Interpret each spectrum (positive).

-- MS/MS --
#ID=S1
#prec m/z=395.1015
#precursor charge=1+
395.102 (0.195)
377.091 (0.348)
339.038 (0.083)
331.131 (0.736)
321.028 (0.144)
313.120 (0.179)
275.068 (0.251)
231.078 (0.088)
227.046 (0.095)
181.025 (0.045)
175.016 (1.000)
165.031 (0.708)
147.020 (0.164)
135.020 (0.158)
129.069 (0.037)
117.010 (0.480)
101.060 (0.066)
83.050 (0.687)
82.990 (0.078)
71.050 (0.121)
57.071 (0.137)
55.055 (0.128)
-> Precursor loses H2O to 377.091. Fragments with one fitting formula: 101.060 C5H9O2+, 83.050 C5H7O+. tR 304 s.

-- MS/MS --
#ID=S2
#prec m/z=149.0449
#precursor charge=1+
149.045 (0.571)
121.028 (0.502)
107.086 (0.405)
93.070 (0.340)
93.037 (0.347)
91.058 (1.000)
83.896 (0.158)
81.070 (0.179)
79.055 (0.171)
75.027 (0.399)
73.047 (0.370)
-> Fragments with one fitting formula: 79.055 C6H7+. tR 303 s.

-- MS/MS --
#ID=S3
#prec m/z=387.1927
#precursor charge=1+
387.192 (0.039) precursor
331.130 (0.873) C17H19N2O5+
275.068 (0.205) C13H11N2O5+
231.078 (0.131)
227.047 (0.063) C12H7N2O3+
175.015 (1.000)
147.117 (0.023)
101.060 (0.116) C5H9O2+
83.050 (0.253) C5H7O+
71.050 (0.179) C4H7O+
57.071 (0.164) C4H9+
55.055 (0.033)
-> Best ion formula, uncertain: C21H27N2O5+. Estimated probability 0.75. tR 300 s.

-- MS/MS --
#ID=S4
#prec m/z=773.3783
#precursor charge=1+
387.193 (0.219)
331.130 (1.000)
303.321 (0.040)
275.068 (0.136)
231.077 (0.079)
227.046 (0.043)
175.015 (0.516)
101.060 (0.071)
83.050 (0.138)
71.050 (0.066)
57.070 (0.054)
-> Fragments with one fitting formula: 101.060 C5H9O2+, 83.050 C5H7O+, 71.050 C4H7O+, 57.070 C4H9+. tR 293 s.

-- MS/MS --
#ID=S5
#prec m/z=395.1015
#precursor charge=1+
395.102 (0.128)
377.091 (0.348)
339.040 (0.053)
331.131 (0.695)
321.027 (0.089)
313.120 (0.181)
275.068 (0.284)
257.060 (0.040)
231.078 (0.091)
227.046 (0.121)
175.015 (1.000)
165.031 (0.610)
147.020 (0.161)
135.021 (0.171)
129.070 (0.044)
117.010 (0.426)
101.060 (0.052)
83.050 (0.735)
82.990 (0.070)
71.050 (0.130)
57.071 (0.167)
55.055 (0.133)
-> Precursor loses H2O to 377.091. Fragments with one fitting formula: 101.060 C5H9O2+, 83.050 C5H7O+, 71.050 C4H7O+, 55.055 C4H7+. tR 298 s.

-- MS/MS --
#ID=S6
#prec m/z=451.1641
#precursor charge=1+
433.153 (0.086)
395.102 (0.379)
387.194 (0.074)
377.091 (0.425)
339.039 (0.131)
331.130 (1.000)
321.028 (0.144)
313.120 (0.139)
275.068 (0.257)
231.078 (0.144) C10H16O4P+
227.047 (0.105) C10H12O4P+
181.026 (0.096) C5H10O5P+
175.015 (0.809) C6H8O4P+
165.031 (0.616) C5H10O4P+
147.020 (0.171) C5H8O3P+
135.020 (0.156) C4H8O3P+
117.010 (0.396)
83.050 (0.621) C5H7O+
82.990 (0.064) H4O3P+
71.050 (0.091) C4H7O+
57.071 (0.196) C4H9+
55.055 (0.074) C4H7+
-> Best ion formula, uncertain: C19H33O8P2+. Estimated probability 0.61. tR 296 s.

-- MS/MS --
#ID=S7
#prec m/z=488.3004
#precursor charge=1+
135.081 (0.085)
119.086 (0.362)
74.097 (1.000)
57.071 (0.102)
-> Candidate ion formulas, none certain: C28H42NO6+ 0.86. If C28H42NO6+: assigned ions: 135.081 C9H11O+, 119.086 C9H11+, 74.097 C4H12N+, 57.071 C4H9+. tR 300 s.

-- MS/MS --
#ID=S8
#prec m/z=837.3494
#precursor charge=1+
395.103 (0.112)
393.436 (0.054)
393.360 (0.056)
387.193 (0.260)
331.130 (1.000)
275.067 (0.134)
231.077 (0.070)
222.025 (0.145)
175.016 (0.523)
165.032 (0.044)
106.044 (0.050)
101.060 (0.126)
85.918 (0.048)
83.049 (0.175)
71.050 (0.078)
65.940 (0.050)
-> Fragments with one fitting formula: 101.060 C5H9O2+, 83.049 C5H7O+, 71.050 C4H7O+. tR 297 s.

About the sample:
Species: Synechococcus elongatus
Mass spectrometer: Q Exactive HF
Treatment: no protein control
Extract: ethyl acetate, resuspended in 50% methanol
Material: cell extract
Genotype: cutA knockout
Data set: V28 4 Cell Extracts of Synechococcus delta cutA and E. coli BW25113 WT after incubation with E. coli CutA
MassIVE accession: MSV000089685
